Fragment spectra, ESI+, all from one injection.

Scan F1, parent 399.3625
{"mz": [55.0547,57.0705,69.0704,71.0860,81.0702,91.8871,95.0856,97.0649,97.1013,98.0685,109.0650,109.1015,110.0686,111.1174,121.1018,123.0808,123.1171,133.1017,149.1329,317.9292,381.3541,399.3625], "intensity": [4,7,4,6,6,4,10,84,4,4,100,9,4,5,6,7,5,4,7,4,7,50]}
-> [M+H]+ of C28H46O; best candidate, uncertain: campest-4-en-3-one, CC(C)C(C)CCC(C)C1CCC2C3CCC4=CC(=O)CCC4(C)C3CCC12C. Class: Steroids and steroid derivatives. It comes off at 7.6 min.
Candidates for C28H46O [M+H]+, with the chance of each: campest-4-en-3-one, CC(C)C(C)CCC(C)C1CCC2C3CCC4=CC(=O)CCC4(C)C3CCC12C: 66% | CCC(C)CCCC(C)C1CCC2C3CCC4=CC(=O)CCC4(C)C3CCC12C: 3% | something else: 31%
Peak formulas, by exact mass: 399.3625: precursor | 149.1329: C11H17+ | 133.1017: C10H13+ | 123.1171: C9H15+ | 123.0808: C8H11O+ | 121.1018: C9H13+ | 111.1174: C8H15+ | 109.1015: C8H13+ | 109.0650: C7H9O+ | 97.1013: C7H13+ | 97.0649: C6H9O+ | 95.0856: C7H11+ | 81.0702: C6H9+ | 71.0860: C5H11+ | 69.0704: C5H9+ | 57.0705: C4H9+ | 55.0547: C4H7+

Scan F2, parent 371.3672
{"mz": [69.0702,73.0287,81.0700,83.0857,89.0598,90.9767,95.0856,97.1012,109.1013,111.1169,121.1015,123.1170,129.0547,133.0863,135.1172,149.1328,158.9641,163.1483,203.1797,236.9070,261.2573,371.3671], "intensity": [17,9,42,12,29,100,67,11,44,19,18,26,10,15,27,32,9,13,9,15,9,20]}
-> Best ion formula, uncertain: C27H47+. It comes off at 8.5 min.
Peak formulas, by exact mass: 371.3671: precursor | 261.2573: C19H33+ | 203.1797: C15H23+ | 163.1483: C12H19+ | 149.1328: C11H17+ | 135.1172: C10H15+ | 123.1170: C9H15+ | 121.1015: C9H13+ | 111.1169: C8H15+ | 109.1013: C8H13+ | 97.1012: C7H13+ | 95.0856: C7H11+ | 83.0857: C6H11+ | 81.0700: C6H9+ | 69.0702: C5H9+

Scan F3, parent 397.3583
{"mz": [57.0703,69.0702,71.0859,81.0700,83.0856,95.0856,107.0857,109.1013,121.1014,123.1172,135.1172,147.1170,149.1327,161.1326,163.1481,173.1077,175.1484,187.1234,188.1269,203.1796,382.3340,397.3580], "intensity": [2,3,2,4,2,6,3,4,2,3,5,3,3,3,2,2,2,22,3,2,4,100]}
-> Formula candidates: C27H45N2+ (95% of fragment height). If right, neutral C27H44N2, [M+H]+. If C27H45N2+: fragments: 203.1796 C15H23+, 187.1234 C12H15N2+, 175.1484 C13H19+, 173.1077 C11H13N2+, 163.1481 C12H19+, 161.1326 C12H17+, 149.1327 C11H17+, 147.1170 C11H15+, 135.1172 C10H15+, 123.1172 C9H15+, 121.1014 C9H13+, 109.1013 C8H13+, 107.0857 C8H11+, 95.0856 C7H11+, 83.0856 C6H11+, 81.0700 C6H9+, 71.0859 C5H11+, 69.0702 C5H9+, 57.0703 C4H9+. It comes off at 8.2 min.

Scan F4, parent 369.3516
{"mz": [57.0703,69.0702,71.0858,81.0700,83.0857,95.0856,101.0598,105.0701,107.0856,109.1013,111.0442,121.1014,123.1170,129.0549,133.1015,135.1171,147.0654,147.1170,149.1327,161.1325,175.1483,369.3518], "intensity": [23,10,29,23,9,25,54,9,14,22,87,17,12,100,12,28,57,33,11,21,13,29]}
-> Ion formula C27H45+; adduct and structure open. It comes off at 7.5 min.

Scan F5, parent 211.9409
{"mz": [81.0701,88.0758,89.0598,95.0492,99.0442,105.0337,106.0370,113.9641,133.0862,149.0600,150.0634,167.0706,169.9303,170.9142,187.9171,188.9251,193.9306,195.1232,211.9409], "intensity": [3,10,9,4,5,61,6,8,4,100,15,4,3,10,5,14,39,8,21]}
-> Likely inorganic or metal-containing ion. A better scan would help confirm this. It comes off at 9.8 min.

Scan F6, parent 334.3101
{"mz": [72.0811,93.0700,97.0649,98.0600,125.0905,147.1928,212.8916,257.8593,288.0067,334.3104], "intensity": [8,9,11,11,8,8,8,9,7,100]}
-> Ion formula C22H40NO+; adduct and structure open. It comes off at 7.5 min.

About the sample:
Species: Homo sapiens
MS platform: Q Exactive
Study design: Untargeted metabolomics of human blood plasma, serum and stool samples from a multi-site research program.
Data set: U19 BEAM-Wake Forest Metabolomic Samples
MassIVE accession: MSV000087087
